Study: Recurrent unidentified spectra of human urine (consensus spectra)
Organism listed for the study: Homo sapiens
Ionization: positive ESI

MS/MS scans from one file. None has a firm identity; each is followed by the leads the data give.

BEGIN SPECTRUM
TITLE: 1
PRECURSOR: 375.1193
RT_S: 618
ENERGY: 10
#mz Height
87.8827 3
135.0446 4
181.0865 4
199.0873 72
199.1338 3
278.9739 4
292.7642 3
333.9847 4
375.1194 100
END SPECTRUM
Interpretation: Ion formula probably C18H19N2O7+.
Peak assignments: m/z 135.0446 C8H7O2+ | m/z 181.0865 C10H13O3+ | m/z 199.0873 C12H11N2O+ | m/z 375.1194 precursor

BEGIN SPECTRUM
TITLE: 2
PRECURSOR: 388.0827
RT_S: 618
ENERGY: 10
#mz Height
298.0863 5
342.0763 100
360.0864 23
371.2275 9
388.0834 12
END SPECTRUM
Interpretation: Losses from the precursor: CH2O2 to 342.0763. Formula candidates: C22H14NO6+ (score 0.38, explains 46%). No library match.

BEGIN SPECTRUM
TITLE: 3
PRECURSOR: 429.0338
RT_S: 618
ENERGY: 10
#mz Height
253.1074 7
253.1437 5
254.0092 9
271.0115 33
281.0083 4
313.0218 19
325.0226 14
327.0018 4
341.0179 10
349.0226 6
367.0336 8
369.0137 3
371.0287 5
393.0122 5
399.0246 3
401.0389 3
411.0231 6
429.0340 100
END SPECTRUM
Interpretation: Losses from the precursor: H2O to 411.0231, 2 H2O to 393.0122, C2H4O2 to 369.0137. Formula: undetermined. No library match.

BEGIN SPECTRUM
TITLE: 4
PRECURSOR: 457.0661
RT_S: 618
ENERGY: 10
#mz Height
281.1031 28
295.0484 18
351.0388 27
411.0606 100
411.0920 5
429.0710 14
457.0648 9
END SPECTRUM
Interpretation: Reads as metal adduct ion.

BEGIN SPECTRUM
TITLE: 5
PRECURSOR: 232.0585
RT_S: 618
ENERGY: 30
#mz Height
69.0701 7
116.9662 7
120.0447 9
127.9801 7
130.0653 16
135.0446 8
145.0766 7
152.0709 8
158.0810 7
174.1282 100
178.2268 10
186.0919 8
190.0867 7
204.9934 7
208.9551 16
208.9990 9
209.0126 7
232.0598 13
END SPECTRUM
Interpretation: Fragments with one fitting formula: 152.0709 C8H10NO2+, 130.0653 C9H8N+, 69.0701 C5H9+. Formula: undetermined. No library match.

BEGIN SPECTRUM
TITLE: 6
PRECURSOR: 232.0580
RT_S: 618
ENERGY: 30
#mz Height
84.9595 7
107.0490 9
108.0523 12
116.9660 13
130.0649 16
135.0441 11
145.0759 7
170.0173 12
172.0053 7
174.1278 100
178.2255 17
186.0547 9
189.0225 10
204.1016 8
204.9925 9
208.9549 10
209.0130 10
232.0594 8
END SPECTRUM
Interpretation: Fragments with one fitting formula: 130.0649 C9H8N+, 107.0490 C7H7O+. Formula: undetermined. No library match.

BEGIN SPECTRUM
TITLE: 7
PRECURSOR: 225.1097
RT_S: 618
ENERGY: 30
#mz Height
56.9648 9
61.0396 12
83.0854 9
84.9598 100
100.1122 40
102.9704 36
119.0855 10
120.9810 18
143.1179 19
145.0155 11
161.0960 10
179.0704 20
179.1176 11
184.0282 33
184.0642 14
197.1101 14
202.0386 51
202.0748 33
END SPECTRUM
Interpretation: Fragments with one fitting formula: 143.1179 C7H15N2O+, 83.0854 C6H11+. Formula: undetermined. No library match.

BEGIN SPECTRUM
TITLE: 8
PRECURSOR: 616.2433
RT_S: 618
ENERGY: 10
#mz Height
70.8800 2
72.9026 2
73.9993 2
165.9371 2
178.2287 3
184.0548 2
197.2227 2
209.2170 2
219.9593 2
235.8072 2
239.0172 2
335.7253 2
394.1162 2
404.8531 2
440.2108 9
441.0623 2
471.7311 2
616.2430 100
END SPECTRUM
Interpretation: Ion formula C28H42NO12S+; adduct and structure open. This scan alone may not settle the call.

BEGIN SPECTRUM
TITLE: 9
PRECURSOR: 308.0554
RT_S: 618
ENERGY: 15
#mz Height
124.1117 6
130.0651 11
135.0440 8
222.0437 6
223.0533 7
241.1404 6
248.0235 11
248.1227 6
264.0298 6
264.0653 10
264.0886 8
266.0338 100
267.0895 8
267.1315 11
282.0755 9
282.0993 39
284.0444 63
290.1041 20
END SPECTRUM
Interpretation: Losses from the precursor: CO2 to 264.0653. Formula: undetermined. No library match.

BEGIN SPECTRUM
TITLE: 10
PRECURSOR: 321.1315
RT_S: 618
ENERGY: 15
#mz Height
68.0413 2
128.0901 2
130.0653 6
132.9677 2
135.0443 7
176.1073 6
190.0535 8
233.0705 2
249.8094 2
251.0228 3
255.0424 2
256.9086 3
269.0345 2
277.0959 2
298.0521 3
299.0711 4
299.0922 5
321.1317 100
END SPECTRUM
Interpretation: Ion formula C12H26KO7+; adduct and structure open. This ion alone may not settle the call.

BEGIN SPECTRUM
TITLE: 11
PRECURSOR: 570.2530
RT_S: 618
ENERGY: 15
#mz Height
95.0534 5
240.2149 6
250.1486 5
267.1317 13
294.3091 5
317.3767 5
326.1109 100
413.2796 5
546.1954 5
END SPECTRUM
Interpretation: Ion formula probably C29H34F2N5O5+.
Peak assignments: m/z 250.1486 C9H18F2N5O+ | m/z 267.1317 C14H17F2N2O+ | m/z 326.1109 C18H14F2N3O+

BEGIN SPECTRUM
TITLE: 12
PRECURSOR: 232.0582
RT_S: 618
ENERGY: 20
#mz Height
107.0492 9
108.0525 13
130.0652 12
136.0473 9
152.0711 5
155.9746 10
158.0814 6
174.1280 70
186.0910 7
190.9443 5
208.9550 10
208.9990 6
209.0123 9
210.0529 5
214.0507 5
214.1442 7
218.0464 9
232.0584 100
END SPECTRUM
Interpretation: Fragments with one fitting formula: 152.0711 C8H10NO2+, 130.0652 C9H8N+, 107.0492 C7H7O+. Formula: undetermined. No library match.

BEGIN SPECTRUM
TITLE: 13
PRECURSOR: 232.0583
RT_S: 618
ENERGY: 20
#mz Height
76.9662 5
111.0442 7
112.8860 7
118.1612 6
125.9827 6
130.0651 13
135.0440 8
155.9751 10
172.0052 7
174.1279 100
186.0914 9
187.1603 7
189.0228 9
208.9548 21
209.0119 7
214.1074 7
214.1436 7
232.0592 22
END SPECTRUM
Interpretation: Fragments with one fitting formula: 130.0651 C9H8N+, 111.0442 C6H7O2+. Formula: undetermined. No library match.

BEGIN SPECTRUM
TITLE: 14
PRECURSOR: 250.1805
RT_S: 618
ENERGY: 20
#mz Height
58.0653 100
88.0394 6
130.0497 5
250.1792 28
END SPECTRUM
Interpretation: Ion formula C15H24NO2+; adduct and structure open. This scan alone may not settle the call.
Possible structures for C15H23NO2 [M+H]+ (probability): 38% N,O-Desmethyltramadol, CN(C)CC1CCCCC1(O)c1cccc(O)c1 | 3% COc1cccc(C2(O)CCCC2CN(C)C)c1 | 59% none of these
Peak assignments: m/z 58.0653 C3H8N+ | m/z 88.0394 C3H6NO2+ | m/z 250.1792 precursor

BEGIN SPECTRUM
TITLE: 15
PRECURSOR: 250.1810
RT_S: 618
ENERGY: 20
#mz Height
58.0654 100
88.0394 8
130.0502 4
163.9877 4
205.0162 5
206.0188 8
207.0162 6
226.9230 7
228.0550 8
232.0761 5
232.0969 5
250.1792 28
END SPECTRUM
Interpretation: Tentatively N,O-Desmethyltramadol, CN(C)CC1CCCCC1(O)c1cccc(O)c1 (C15H23NO2, [M+H]+).
Possible structures for C15H23NO2 [M+H]+ (probability): 68% N,O-Desmethyltramadol, CN(C)CC1CCCCC1(O)c1cccc(O)c1 | 32% none of these
Peak assignments: m/z 58.0654 C3H8N+ | m/z 88.0394 C3H6NO2+ | m/z 250.1792 precursor
